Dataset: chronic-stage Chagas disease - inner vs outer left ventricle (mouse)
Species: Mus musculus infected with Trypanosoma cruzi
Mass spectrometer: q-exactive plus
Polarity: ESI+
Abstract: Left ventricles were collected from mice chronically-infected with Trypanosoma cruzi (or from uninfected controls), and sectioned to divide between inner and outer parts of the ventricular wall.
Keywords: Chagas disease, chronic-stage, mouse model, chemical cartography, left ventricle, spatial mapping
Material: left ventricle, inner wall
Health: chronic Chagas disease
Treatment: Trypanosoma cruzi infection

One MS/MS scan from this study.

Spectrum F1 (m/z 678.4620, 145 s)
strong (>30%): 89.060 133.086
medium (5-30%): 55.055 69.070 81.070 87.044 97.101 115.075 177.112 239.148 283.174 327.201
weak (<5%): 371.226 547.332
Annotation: Ranked ion formulas (unconfirmed): C35H70NO7P2+ (100% of fragment height). The first would be C35H69NO7P2 as [M+H]+. If C35H70NO7P2+: assigned ions: 115.075 C6H11O2+, 97.101 C7H13+, 87.044 C4H7O2+, 55.055 C4H7+. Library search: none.
